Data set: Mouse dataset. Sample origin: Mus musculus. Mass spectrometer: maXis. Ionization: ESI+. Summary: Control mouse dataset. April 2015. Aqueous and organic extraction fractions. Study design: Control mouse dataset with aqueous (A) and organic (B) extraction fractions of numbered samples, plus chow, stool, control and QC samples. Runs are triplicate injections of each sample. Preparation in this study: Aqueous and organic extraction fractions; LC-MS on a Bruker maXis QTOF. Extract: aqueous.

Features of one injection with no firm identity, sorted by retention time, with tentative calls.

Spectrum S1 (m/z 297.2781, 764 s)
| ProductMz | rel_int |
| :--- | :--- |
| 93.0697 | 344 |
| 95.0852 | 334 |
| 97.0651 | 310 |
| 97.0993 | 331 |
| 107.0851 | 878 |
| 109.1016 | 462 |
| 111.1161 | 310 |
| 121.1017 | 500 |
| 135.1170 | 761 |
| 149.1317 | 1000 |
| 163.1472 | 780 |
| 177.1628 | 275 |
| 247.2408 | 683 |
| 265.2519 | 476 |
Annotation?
A weak lead: FA 18:1 methyl ester, C19H36O2, [M+H]+. Estimated probability 0.56.
Peak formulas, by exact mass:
  93.0697 C7H9+
  95.0852 C7H11+
  97.0651 C6H9O+
  107.0851 C8H11+ (loss of C11H26O2)
  109.1016 C8H13+ (loss of C11H24O2)
  111.1161 C8H15+ (loss of C11H22O2)
  121.1017 C9H13+ (loss of C10H24O2)
  135.1170 C10H15+ (loss of C9H22O2)
  149.1317 C11H17+ (loss of C8H20O2)
  163.1472 C12H19+ (loss of C7H18O2)
  247.2408 C18H31+ (loss of CH6O2)
  265.2519 C18H33O+ (loss of CH4O)

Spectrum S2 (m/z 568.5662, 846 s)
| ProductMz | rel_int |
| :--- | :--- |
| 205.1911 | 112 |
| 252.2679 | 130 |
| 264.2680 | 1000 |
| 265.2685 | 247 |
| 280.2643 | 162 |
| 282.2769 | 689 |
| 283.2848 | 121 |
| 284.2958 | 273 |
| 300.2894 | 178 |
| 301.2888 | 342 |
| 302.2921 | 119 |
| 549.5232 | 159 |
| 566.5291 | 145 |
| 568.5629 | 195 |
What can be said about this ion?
Best ion formula, uncertain: C36H74NO3+. Estimated probability 0.84.
Peak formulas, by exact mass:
  252.2679 C17H34N+
  264.2680 C18H34N+
  280.2643 C18H34NO+
  282.2769 C18H36NO+
  284.2958 C18H38NO+
  300.2894 C18H38NO2+
  301.2888 C22H37+
  568.5629 C36H74NO3+ precursor

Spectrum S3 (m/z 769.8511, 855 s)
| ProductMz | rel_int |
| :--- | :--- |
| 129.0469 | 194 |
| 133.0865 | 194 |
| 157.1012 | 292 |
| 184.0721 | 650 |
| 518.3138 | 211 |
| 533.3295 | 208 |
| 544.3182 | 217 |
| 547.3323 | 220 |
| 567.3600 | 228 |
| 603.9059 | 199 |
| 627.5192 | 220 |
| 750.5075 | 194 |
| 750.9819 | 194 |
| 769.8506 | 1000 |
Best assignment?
Small ions: 157.1012 C12H13+, 133.0865 C6H13O3+. Formula: undetermined. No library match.
